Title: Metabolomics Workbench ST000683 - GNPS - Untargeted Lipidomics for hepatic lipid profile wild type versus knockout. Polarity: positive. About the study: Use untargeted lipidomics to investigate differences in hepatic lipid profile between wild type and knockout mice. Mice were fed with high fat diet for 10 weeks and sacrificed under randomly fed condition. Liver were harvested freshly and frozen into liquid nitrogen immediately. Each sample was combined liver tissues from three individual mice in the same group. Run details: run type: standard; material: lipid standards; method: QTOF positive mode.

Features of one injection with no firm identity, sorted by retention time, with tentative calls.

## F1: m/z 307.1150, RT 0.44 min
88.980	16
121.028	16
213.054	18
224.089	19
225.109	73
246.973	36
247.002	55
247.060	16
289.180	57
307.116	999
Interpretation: Tentative composition C14H20NaO6+.

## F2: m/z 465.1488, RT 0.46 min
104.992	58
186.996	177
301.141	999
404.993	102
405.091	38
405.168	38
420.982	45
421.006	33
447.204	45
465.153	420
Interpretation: Candidate ion formulas, none certain: C25H25N2O5S+ (score 0.18, explains 50%). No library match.

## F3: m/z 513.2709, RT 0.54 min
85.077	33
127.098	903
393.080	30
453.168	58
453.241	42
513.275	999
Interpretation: Candidate ion formulas, none certain: C33H35F2N2O+ (score 0.97, explains 57%). The first would be C33H34F2N2O as [M+H]+. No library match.

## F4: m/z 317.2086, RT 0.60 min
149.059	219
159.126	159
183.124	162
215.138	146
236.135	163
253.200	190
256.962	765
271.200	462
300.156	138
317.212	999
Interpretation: Tentative composition C20H29O3+. The call may need more than this one scan.

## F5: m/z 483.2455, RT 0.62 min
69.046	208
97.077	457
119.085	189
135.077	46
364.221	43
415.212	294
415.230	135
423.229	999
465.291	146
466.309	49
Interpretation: By mass alone: 119.085 C9H11+, 97.077 C5H9N2+. Formula: undetermined. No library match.

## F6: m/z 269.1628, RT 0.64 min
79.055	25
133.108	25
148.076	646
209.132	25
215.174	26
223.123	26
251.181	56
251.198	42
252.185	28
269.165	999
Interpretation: Tentatively Michler`s ketone, CN(C)c1ccc(C(=O)c2ccc(N(C)C)cc2)cc1 or a related isomer (C17H20N2O, [M+H]+). Class: Benzene and substituted derivatives. Estimated probability 0.56.
Assigned peaks: 148.076 C9H10NO+ (C8H11N lost) | 223.123 C15H15N2+ (C2H6O lost) | 269.165 precursor
Chance of each structure for C17H20N2O [M+H]+: Michler`s ketone, CN(C)c1ccc(C(=O)c2ccc(N(C)C)cc2)cc1 (0.34) | none of these (0.66)

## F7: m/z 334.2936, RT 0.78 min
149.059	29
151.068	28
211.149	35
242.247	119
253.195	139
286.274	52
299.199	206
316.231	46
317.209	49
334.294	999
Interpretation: Tentative composition C18H40NO4+. The call may need more than this one scan.

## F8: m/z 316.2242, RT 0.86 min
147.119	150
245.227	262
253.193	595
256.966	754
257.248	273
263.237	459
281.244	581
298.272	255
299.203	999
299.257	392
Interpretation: Formula: undetermined. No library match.
